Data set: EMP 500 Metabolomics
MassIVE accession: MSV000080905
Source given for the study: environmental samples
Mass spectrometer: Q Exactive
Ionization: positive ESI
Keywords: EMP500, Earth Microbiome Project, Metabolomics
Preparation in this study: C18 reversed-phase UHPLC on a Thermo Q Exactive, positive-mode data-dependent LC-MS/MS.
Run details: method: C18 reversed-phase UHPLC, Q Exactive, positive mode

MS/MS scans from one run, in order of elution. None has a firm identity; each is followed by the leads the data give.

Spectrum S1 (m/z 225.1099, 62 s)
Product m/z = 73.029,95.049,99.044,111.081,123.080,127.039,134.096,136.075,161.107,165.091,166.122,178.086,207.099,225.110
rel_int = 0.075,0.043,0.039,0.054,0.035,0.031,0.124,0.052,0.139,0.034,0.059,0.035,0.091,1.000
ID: Precursor loses H2O to 207.099. By mass alone: 161.107 C10H13N2+, 134.096 C9H12N+, 111.081 C7H11O+, 99.044 C5H7O2+, 73.029 C3H5O2+.

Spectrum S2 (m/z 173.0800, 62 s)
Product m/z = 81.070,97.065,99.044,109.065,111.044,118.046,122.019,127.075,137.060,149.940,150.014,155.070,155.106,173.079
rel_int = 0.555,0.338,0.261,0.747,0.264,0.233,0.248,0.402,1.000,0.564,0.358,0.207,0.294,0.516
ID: Precursor loses H2O to 155.070, 2 H2O to 137.060, CH2O2 to 127.075, CH2O2 + H2O to 109.065. By mass alone: 155.070 C8H11O3+, 127.075 C7H11O2+, 111.044 C6H7O2+, 109.065 C7H9O+, 99.044 C5H7O2+, 97.065 C6H9O+, 81.070 C6H9+.

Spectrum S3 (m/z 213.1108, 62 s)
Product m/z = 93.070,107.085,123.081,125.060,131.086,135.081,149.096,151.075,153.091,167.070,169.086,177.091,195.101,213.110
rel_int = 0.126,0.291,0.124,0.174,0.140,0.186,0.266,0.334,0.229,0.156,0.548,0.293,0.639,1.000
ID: Precursor loses H2O to 195.101, 2 H2O to 177.091, C2H4O2 to 153.091, CH2O2 + H2O to 149.096. By mass alone: 149.096 C10H13O+, 135.081 C9H11O+, 125.060 C7H9O2+, 123.081 C8H11O+, 107.085 C8H11+, 93.070 C7H9+.

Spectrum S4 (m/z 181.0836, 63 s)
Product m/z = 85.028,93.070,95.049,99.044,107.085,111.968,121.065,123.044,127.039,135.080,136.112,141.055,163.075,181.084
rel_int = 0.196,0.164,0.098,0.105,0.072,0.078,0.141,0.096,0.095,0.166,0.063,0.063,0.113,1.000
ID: By mass alone: 123.044 C7H7O2+, 99.044 C5H7O2+, 85.028 C4H5O2+.

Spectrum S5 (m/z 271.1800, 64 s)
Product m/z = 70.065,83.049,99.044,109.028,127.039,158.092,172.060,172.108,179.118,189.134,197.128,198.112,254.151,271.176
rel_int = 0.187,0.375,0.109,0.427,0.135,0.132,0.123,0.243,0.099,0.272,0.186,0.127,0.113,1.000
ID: By mass alone: 83.049 C5H7O+, 70.065 C4H8N+. Possible markers: 70.065 (proline immonium).

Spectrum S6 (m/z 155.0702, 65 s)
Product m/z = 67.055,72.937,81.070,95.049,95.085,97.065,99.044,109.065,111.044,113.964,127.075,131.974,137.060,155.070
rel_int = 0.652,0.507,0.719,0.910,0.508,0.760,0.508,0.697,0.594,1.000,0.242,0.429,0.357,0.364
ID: Composition C8H11O3+; not identified further. Estimated probability 1.00.
Annotated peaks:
- 67.055 C5H7+ (loss of C3H4O3)
- 81.070 C6H9+ (loss of C2H2O3)
- 95.049 C6H7O+ (loss of C2H4O2)
- 97.065 C6H9O+ (loss of C2H2O2)
- 99.044 C5H7O2+ (loss of C3H4O)
- 109.065 C7H9O+ (loss of CH2O2)
- 111.044 C6H7O2+ (loss of C2H4O)
- 127.075 C7H11O2+ (loss of CO)
- 137.060 C8H9O2+ (loss of H2O)
- 155.070 precursor

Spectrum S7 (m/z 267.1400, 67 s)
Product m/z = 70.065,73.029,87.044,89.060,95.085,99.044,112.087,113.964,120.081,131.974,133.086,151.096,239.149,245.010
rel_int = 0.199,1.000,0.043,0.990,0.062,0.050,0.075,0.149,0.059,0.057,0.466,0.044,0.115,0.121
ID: By mass alone: 112.087 C5H10N3+, 95.085 C7H11+, 89.060 C4H9O2+, 73.029 C3H5O2+. Possible markers: 89.060 (polyethylene glycol unit).

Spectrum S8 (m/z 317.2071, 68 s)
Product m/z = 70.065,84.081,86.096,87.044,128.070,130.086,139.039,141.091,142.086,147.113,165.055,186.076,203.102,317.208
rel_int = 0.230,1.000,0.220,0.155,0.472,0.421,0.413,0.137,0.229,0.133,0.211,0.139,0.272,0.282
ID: Likely formula C15H28N2O5 ([M+H]+, ion C15H29N2O5+). Likely class: Carboxylic acids and derivatives. Estimated probability 0.80.
Annotated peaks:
- 70.065 C4H8N+
- 84.081 C5H10N+
- 86.096 C5H12N+
- 87.044 C4H7O2+
- 128.070 C6H10NO2+
- 130.086 C6H12NO2+
- 139.039 C7H7O3+
- 141.091 C8H13O2+
- 142.086 C7H12NO2+
- 147.113 C6H15N2O2+
- 165.055 C9H9O3+
- 186.076 C8H12NO4+
- 203.102 C8H15N2O4+
- 317.208 precursor

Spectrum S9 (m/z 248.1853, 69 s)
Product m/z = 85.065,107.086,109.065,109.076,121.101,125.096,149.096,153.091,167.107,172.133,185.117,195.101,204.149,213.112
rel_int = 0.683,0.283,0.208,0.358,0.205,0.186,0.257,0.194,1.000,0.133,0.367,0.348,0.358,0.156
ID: Likely formula C12H22O4 ([M+NH4]+, ion C12H26NO4+). Estimated probability 0.81.
Annotated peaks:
- 85.065 C5H9O+
- 107.086 C8H11+
- 109.065 C7H9O+
- 121.101 C9H13+
- 125.096 C8H13O+
- 149.096 C10H13O+ (loss of C2H13NO3)
- 153.091 C9H13O2+ (loss of C3H13NO2)
- 167.107 C10H15O2+ (loss of C2H11NO2)
- 172.133 C9H18NO2+ (loss of C3H8O2)
- 185.117 C10H17O3+ (loss of C2H9NO)

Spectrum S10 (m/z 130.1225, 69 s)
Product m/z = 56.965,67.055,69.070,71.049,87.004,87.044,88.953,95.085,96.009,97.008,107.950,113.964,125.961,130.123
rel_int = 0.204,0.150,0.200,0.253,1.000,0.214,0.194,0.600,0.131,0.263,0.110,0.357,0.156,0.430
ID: Likely formula C7H15NO ([M+H]+, ion C7H16NO+). Much of the strong signal is not assigned to this ion.

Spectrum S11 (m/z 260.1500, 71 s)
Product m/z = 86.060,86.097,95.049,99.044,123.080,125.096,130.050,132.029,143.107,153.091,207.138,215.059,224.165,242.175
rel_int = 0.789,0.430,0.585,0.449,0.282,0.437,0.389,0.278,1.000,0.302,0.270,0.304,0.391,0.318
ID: Tentative composition C12H22NO5+. Estimated probability 0.86.
Annotated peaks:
- 95.049 C6H7O+
- 99.044 C5H7O2+
- 123.080 C8H11O+
- 125.096 C8H13O+
- 143.107 C8H15O2+
- 153.091 C9H13O2+

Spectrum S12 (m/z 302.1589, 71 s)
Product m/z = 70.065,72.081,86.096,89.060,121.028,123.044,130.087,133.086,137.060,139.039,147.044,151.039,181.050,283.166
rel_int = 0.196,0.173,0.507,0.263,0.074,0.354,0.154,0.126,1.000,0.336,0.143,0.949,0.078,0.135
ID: Likely formula C14H23NO6 ([M+H]+, ion C14H24NO6+). A better scan would help confirm this. Estimated probability 0.74.
Annotated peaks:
- 70.065 C4H8N+
- 72.081 C4H10N+
- 86.096 C5H12N+
- 89.060 C4H9O2+
- 121.028 C7H5O2+
- 123.044 C7H7O2+
- 130.087 C6H12NO2+
- 133.086 C6H13O3+
- 137.060 C8H9O2+
- 139.039 C7H7O3+
- 147.044 C9H7O2+
- 151.039 C8H7O3+

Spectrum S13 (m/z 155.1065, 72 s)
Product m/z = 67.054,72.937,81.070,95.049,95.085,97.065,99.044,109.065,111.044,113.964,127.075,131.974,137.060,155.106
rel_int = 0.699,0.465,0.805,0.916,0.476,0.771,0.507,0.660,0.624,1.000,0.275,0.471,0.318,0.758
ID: Likely formula C9H14O2 ([M+H]+, ion C9H15O2+). Estimated probability 0.90.
Annotated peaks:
- 67.054 C5H7+ (loss of C4H8O2)
- 81.070 C6H9+ (loss of C3H6O2)
- 95.049 C6H7O+ (loss of C3H8O)
- 95.085 C7H11+ (loss of C2H4O2)
- 97.065 C6H9O+ (loss of C3H6O)
- 99.044 C5H7O2+ (loss of C4H8)
- 109.065 C7H9O+ (loss of C2H6O)
- 111.044 C6H7O2+ (loss of C3H8)
- 127.075 C7H11O2+ (loss of C2H4)
- 155.106 precursor

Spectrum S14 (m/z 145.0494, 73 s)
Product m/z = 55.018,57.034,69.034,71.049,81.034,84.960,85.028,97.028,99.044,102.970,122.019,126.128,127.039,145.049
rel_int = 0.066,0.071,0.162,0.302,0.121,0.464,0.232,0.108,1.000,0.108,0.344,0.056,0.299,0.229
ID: Tentative composition C6H9O4+. Estimated probability 0.88.
Annotated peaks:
- 55.018 C3H3O+ (loss of C3H6O3)
- 57.034 C3H5O+ (loss of C3H4O3)
- 69.034 C4H5O+ (loss of C2H4O3)
- 71.049 C4H7O+ (loss of C2H2O3)
- 81.034 C5H5O+ (loss of CH2O2 + H2O)
- 85.028 C4H5O2+ (loss of C2H4O2)
- 97.028 C5H5O2+ (loss of CH4O2)
- 99.044 C5H7O2+ (loss of CH2O2)
- 127.039 C6H7O3+ (loss of H2O)
- 145.049 precursor

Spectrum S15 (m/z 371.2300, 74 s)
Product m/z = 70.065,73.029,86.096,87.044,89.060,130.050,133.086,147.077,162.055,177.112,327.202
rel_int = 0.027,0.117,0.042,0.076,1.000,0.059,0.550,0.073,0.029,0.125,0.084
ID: Likely Octaethylene glycol, OCCOCCOCCOCCOCCOCCOCCOCCO or a close isomer (C16H34O9, [M+H]+). Estimated probability 0.76.
Annotated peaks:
- 73.029 C3H5O2+
- 87.044 C4H7O2+
- 89.060 C4H9O2+
- 133.086 C6H13O3+
- 177.112 C8H17O4+
- 327.202 C14H31O8+ (loss of C2H4O)
Structure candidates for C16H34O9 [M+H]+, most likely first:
- 0.45 Octaethylene glycol, OCCOCCOCCOCCOCCOCCOCCOCCO
- 0.55 not listed

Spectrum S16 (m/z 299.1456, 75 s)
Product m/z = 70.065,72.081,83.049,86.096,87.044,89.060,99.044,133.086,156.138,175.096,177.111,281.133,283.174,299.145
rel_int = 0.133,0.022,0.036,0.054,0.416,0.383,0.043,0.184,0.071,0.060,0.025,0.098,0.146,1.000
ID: Tentative formulas, best first: C10H23N2O8+ (score 0.51, explains 87%). The first would be C10H22N2O8 as [M+H]+. Under C10H23N2O8+: assigned ions: 281.133 C10H21N2O7+, 177.111 C8H17O4+, 175.096 C8H15O4+, 156.138 C9H18NO+, 133.086 C6H13O3+, 99.044 C5H7O2+, 89.060 C4H9O2+, 87.044 C4H7O2+, 86.096 C5H12N+, 83.049 C5H7O+, 72.081 C4H10N+, 70.065 C4H8N+.

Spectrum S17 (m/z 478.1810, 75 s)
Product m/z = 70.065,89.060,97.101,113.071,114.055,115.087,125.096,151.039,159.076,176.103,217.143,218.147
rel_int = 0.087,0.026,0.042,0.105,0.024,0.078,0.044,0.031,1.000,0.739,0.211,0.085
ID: Tentative formulas, best first: C22H28N3O9+ (score 0.49, explains 90%). By mass alone: 159.076 C6H11N2O3+, 115.087 C5H11N2O+, 113.071 C5H9N2O+, 70.065 C4H8N+.

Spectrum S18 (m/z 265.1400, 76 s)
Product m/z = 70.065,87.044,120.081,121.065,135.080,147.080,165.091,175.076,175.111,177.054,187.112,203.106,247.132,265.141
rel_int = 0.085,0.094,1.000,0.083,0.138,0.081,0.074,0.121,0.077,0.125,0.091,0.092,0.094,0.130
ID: Tentative formulas, best first: C10H21N2O6+ (score 0.12, explains 47%). By mass alone: 87.044 C4H7O2+, 70.065 C4H8N+.

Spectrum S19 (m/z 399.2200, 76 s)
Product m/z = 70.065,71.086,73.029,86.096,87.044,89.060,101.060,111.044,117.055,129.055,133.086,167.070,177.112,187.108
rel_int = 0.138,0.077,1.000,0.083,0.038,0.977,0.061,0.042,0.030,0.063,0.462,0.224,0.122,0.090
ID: By mass alone: 133.086 C6H13O3+, 129.055 C6H9O3+, 101.060 C5H9O2+, 89.060 C4H9O2+, 86.096 C5H12N+, 73.029 C3H5O2+, 71.086 C5H11+, 70.065 C4H8N+. Possible markers: 133.086 (polyethylene glycol unit), 89.060 (polyethylene glycol unit).

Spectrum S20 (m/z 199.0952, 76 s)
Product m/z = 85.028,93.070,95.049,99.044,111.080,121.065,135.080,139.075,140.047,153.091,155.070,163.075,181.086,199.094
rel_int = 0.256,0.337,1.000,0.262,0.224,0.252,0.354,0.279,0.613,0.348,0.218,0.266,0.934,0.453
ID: Likely formula C10H14O4 ([M+H]+, ion C10H15O4+). A better scan would help confirm this. Estimated probability 0.71.
Annotated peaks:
- 85.028 C4H5O2+
- 93.070 C7H9+
- 95.049 C6H7O+
- 99.044 C5H7O2+
- 111.080 C7H11O+ (loss of C3H4O3)
- 121.065 C8H9O+ (loss of C2H6O3)
- 135.080 C9H11O+ (loss of CH2O2 + H2O)
- 139.075 C8H11O2+ (loss of C2H4O2)
- 140.047 C7H8O3+•
- 153.091 C9H13O2+ (loss of CH2O2)
- 155.070 C8H11O3+ (loss of C2H4O)
- 163.075 C10H11O2+ (loss of 2 H2O)
- 181.086 C10H13O3+ (loss of H2O)
- 199.094 precursor

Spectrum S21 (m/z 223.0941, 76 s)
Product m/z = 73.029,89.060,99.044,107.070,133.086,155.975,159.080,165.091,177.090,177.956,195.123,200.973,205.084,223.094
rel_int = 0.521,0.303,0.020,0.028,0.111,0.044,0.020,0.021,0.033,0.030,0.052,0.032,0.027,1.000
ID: Tentative composition C10H16NaO4+. This ion alone may not settle the call. Estimated probability 0.52.
Annotated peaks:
- 73.029 C3H5O2+
- 89.060 C4H9O2+
- 107.070 C4H11O3+
- 133.086 C6H13O3+ (loss of C4H3NaO)
- 165.091 C10H13O2+ (loss of H3NaO2)
- 205.084 C10H14NaO3+ (loss of H2O)
- 223.094 precursor

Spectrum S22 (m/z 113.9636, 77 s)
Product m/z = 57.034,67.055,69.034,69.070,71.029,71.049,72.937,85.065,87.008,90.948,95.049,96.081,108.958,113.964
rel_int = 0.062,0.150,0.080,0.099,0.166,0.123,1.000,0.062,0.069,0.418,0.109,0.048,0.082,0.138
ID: Reads as iron adduct ion (FeC2H4NO+). Estimated probability 0.97.

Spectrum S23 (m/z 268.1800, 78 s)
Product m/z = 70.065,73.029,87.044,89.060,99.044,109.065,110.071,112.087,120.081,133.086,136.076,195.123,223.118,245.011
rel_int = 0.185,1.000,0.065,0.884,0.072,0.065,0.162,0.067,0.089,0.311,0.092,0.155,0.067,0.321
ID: Tentative composition C17H22N3+. May be an in-source fragment. Much of the strong signal is not assigned to this ion.

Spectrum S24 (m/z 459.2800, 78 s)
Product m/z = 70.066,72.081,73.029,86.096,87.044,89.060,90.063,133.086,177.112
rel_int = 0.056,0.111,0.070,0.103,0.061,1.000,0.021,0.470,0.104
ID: By mass alone: 133.086 C6H13O3+, 89.060 C4H9O2+, 87.044 C4H7O2+, 86.096 C5H12N+, 73.029 C3H5O2+, 72.081 C4H10N+, 70.066 C4H8N+. Possible markers: 133.086 (polyethylene glycol unit), 89.060 (polyethylene glycol unit).

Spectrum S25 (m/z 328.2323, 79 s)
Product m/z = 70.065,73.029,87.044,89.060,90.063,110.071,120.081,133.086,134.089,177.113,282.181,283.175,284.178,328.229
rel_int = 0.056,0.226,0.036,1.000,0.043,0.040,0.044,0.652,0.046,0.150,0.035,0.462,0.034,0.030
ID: Tentatively CCOCCOCCOCCOCCOCCOCCO (C14H30O7, [M+NH4]+). Likely class: Organooxygen compounds. Estimated probability 0.60.
Annotated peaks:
- 73.029 C3H5O2+
- 89.060 C4H9O2+
- 133.086 C6H13O3+
- 177.113 C8H17O4+
- 283.175 C12H27O7+ (loss of C2H7N)
Structure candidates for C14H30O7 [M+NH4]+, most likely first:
- 0.60 CCOCCOCCOCCOCCOCCOCCO
- 0.40 not listed

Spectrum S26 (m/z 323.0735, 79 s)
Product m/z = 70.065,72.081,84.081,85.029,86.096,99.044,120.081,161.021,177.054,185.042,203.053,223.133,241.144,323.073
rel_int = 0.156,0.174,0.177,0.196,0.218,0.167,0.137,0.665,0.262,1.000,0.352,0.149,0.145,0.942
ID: Precursor loses C6H10O5 to 161.021. By mass alone: 120.081 C8H10N+, 99.044 C5H7O2+, 86.096 C5H12N+, 85.029 C4H5O2+, 84.081 C5H10N+, 72.081 C4H10N+, 70.065 C4H8N+. Possible markers: 86.096 (leucine or isoleucine immonium), 84.081 (lysine or pipecolate immonium), 70.065 (proline immonium).

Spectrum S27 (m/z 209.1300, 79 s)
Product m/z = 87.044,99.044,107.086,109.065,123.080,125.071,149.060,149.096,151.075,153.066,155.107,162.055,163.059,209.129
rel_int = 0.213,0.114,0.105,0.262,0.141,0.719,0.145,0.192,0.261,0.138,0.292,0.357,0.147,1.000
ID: By mass alone: 153.066 C7H9N2O2+, 149.096 C10H13O+, 125.071 C6H9N2O+, 109.065 C7H9O+, 107.086 C8H11+, 99.044 C5H7O2+, 87.044 C4H7O2+.

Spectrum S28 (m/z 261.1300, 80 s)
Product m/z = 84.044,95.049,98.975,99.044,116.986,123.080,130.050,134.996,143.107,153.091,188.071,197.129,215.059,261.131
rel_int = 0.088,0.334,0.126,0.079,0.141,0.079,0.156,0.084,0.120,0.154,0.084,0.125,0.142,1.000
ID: By mass alone: 123.080 C8H11O+, 95.049 C6H7O+.

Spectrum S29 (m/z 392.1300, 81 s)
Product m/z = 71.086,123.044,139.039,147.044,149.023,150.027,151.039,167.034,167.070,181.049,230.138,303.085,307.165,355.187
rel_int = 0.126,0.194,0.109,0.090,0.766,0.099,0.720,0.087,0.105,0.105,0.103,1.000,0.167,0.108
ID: Tentative formulas, best first: C14H22N3O10+ (score 0.43, explains 88%); C15H26N3O5S2+ (score 0.12, explains 88%). By mass alone: 71.086 C5H11+.
